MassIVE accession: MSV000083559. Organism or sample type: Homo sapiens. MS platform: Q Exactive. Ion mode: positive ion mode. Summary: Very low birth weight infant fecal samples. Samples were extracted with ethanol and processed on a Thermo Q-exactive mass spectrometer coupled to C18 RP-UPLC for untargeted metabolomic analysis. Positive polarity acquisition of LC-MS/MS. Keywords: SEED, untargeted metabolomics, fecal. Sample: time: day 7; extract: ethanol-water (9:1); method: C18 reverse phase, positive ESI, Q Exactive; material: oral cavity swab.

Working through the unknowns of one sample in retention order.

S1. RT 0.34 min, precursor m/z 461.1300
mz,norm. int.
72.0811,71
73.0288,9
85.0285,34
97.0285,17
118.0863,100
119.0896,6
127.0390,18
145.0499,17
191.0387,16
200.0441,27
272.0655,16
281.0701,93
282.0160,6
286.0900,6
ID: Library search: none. No formula scored well. Low-mass fragments fit 118.0863 C5H12NO2+, 85.0285 C4H5O2+, 73.0288 C3H5O2+, 72.0811 C4H10N+.

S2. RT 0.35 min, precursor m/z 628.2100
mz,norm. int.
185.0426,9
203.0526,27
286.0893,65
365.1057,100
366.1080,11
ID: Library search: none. No formula scored well.

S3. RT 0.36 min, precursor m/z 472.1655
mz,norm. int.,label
84.0445,16,C4H6NO+
85.0285,24,C4H5O2+
91.0391,2,
97.0284,7,C5H5O2+
127.0390,10,C6H7O3+
130.0499,100,C5H8NO3+
131.0535,5,
145.0497,20,C6H9O4+
163.0598,6,C6H11O5+
447.3463,3,
ID: Ion C17H30NO14+, likely [M+H]+ of C17H29NO14; structure open. Confidence 0.70.

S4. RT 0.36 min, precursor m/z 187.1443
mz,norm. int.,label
84.0446,29,C4H6NO+
84.0809,28,C5H10N+
98.0601,10,C5H8NO+ (C4H11NO lost)
102.0914,24,C5H12NO+ (C4H7NO lost)
104.1070,62,C5H14NO+ (C4H5NO lost)
114.0550,54,C5H8NO2+ (C4H11N lost)
126.0549,13,
128.0706,24,C6H10NO2+ (C3H9N lost)
130.0863,73,C6H12NO2+ (C3H7N lost)
140.0706,9,
142.0500,100,
142.1227,11,C8H16NO+ (CH3NO lost)
170.0450,9,
187.1440,41,C9H19N2O2+ (precursor)
ID: Best ion formula, uncertain: C9H19N2O2+. This spectrum alone may not be enough to confirm it. Confidence 0.81.
Possible structures for C9H18N2O2 [M+H]+ (probability): N'-propylhexanediamide, CCCNC(=O)CCCCC(N)=O 40%; other 60%

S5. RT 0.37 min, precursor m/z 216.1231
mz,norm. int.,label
70.0655,40,C4H8N+
84.0445,37,C4H6NO+
86.0602,22,C4H8NO+
87.0442,24,C4H7O2+
104.1070,59,C5H14NO+
111.0444,19,C6H7O2+
112.0869,33,
130.0500,29,C5H8NO3+ (C5H10O lost)
152.0707,27,C8H10NO2+ (C2H8O2 lost)
174.9915,100,
189.0069,23,
193.0020,82,
198.1124,27,C10H16NO3+ (H2O lost)
216.1232,100,C10H18NO4+ (precursor)
ID: Ion C10H18NO4+, likely [M+H]+ of C10H17NO4; structure open. Confidence 0.74.

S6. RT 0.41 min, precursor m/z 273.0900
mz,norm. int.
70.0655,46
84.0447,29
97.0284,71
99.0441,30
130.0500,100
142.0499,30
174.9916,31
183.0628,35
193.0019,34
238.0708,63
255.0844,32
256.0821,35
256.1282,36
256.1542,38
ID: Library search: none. No formula scored well. Low-mass fragments fit 142.0499 C6H8NO3+, 130.0500 C5H8NO3+, 84.0447 C4H6NO+, 70.0655 C4H8N+. Possible markers: 84.0447 (glutamate or glutamine fragment), 70.0655 (proline immonium).

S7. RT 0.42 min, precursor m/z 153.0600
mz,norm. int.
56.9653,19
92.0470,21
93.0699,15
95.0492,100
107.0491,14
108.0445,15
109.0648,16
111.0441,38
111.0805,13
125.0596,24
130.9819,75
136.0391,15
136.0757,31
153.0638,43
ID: Best ion formula, uncertain: C5H6N5O+. What was isolated is the M+1 isotope of that ion.

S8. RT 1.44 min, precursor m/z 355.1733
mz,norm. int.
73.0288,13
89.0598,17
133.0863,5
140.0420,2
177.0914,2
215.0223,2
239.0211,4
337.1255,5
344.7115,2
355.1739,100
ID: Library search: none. Ranked ion formulas (unconfirmed): C16H28NaO7+ (score 0.13, explains 57%). Low-mass fragments fit 133.0863 C6H13O3+, 89.0598 C4H9O2+, 73.0288 C3H5O2+. Possible markers: 133.0863 (polyethylene glycol unit), 89.0598 (polyethylene glycol unit).

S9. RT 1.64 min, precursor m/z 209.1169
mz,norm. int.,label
84.9598,35,
99.0441,18,C5H7O2+
107.0856,19,C8H11+
109.0649,34,C7H9O+
121.0649,19,C8H9O+ (C4H8O2 lost)
123.0806,23,
125.0597,41,C7H9O2+ (C5H8O lost)
141.0547,37,C7H9O3+ (C5H8 lost)
149.0599,22,C9H9O2+ (C3H8O lost)
149.0963,31,C10H13O+ (C2H4O2 lost)
151.0755,31,C9H11O2+ (C3H6O lost)
169.0496,100,
191.1065,24,C12H15O2+ (H2O lost)
209.1174,20,C12H17O3+ (precursor)
ID: The ion is C12H17O3+. Confidence 0.99.

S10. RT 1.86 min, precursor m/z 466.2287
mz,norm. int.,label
137.0598,19,C8H9O2+
139.0391,20,C7H7O3+
163.0756,33,C10H11O2+
167.0704,48,C9H11O3+
195.1016,31,C11H15O3+
209.0785,29,
211.0964,7,C11H15O4+
213.1122,80,C11H17O4+
214.1155,11,
243.0533,9,
279.1198,20,
281.0977,15,
281.1353,100,
287.1486,35,C14H23O6+
ID: Ion C20H36NO11+, likely [M+NH4]+ of C20H32O11; structure open. Confidence 0.94.
Possible structures for C20H32O11 [M+NH4]+ (probability): COc1cc(CCCO)cc(OC)c1OC(CO)COC1OC(CO)C(O)C(O)C1O (in silico) 14%; COc1cc(OC(CO)COC2OC(CO)C(O)C(O)C2O)c(OC)cc1CCCO 6%; other 80%

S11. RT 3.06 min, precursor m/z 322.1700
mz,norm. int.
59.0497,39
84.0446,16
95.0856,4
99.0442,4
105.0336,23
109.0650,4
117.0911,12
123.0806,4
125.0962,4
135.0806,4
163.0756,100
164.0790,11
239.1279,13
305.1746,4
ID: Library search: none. No formula scored well. Low-mass fragments fit 84.0446 C4H6NO+, 59.0497 C3H7O+. Possible markers: 84.0446 (glutamate or glutamine fragment).

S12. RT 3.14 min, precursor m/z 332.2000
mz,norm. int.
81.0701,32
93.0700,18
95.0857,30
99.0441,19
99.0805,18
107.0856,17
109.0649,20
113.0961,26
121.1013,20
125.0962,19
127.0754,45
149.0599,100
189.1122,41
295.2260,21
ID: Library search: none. No formula scored well. Low-mass fragments fit 107.0856 C8H11+, 95.0857 C7H11+, 93.0700 C7H9+, 81.0701 C6H9+.

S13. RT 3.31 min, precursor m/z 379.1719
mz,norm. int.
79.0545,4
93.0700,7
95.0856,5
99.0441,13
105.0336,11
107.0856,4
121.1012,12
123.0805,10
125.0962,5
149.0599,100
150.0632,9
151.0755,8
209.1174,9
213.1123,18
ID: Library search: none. Ranked ion formulas (unconfirmed): C15H27N2O9+ (score 0.17, explains 100%). Low-mass fragments fit 95.0856 C7H11+, 93.0700 C7H9+.

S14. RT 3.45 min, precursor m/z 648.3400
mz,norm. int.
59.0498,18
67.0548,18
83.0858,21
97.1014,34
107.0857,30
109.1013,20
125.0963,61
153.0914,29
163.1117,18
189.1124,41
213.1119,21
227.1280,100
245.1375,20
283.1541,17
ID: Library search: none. Ranked ion formulas (unconfirmed): C34H50NO11+ (score 0.14, explains 100%). Low-mass fragments fit 109.1013 C8H13+, 107.0857 C8H11+, 97.1014 C7H13+, 83.0858 C6H11+, 67.0548 C5H7+, 59.0498 C3H7O+.

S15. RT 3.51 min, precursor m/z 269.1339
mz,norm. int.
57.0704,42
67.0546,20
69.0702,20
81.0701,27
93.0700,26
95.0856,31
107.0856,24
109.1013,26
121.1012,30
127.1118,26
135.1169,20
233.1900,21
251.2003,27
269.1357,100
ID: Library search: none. No formula scored well. Low-mass fragments fit 135.1169 C10H15+, 109.1013 C8H13+, 107.0856 C8H11+, 95.0856 C7H11+, 93.0700 C7H9+, 81.0701 C6H9+, 69.0702 C5H9+, 67.0546 C5H7+, 57.0704 C4H9+.

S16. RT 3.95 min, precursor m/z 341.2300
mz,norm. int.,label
57.0705,17,C4H9+
67.0546,11,C5H7+
71.0860,14,C5H11+
81.0701,18,C6H9+
93.0701,15,C7H9+
95.0857,42,C7H11+
99.0806,22,C6H11O+
105.0337,81,C7H5O+
107.0856,15,C8H11+
109.1013,18,C8H13+
121.1013,14,
125.0964,12,
127.1117,11,C8H15O+
163.0756,100,C10H11O2+
ID: Ion C19H33O5+, likely [M+H]+ of C19H32O5; structure open. Confidence 0.79.

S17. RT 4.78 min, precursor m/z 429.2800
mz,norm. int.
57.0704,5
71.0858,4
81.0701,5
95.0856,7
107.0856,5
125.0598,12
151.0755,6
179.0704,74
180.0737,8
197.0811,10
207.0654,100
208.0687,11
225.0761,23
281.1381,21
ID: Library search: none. No formula scored well. Low-mass fragments fit 95.0856 C7H11+, 81.0701 C6H9+.

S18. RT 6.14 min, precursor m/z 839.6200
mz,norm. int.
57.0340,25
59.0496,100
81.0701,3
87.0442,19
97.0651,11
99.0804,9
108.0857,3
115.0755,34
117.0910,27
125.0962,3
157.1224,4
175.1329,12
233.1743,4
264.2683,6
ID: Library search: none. No formula scored well. Low-mass fragments fit 97.0651 C6H9O+, 87.0442 C4H7O2+, 59.0496 C3H7O+, 57.0340 C3H5O+.

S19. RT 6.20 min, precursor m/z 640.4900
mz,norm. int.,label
59.0497,9,C3H7O+
81.0700,18,C6H9+
93.0699,9,C7H9+
109.0647,26,C7H9O+
119.0856,23,C9H11+
121.1011,9,
135.1169,16,C10H15+
145.1015,37,C11H13+
149.0961,14,C10H13O+
151.0755,100,C9H11O2+
163.1118,45,C11H15O+
183.1014,16,C10H15O3+
221.1541,22,C14H21O2+
293.1740,21,
ID: Best ion formula, uncertain: C38H67NNaO5+. This ion alone may not settle the call. Confidence 0.68.

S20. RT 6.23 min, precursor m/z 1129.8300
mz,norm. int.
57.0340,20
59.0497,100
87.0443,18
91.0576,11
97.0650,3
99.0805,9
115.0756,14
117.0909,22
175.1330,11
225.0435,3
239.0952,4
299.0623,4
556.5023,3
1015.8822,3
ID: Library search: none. No formula scored well. Low-mass fragments fit 115.0756 C6H11O2+, 87.0443 C4H7O2+, 59.0497 C3H7O+, 57.0340 C3H5O+.

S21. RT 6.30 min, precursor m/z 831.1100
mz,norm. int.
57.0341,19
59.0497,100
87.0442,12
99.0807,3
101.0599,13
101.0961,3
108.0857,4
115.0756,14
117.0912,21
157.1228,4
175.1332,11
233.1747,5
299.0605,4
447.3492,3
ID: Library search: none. No formula scored well. Low-mass fragments fit 117.0912 C6H13O2+, 115.0756 C6H11O2+, 87.0442 C4H7O2+, 59.0497 C3H7O+, 57.0341 C3H5O+.

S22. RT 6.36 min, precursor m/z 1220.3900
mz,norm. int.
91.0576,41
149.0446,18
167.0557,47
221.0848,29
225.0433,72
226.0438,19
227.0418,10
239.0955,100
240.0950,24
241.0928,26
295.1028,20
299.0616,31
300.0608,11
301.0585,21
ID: Likely siloxane background ion. Confidence 0.95.

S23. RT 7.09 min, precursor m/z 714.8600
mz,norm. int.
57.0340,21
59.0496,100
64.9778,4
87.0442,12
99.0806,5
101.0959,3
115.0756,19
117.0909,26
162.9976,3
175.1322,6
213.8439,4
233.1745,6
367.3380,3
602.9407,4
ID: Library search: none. No formula scored well. Low-mass fragments fit 115.0756 C6H11O2+, 87.0442 C4H7O2+, 59.0496 C3H7O+, 57.0340 C3H5O+.
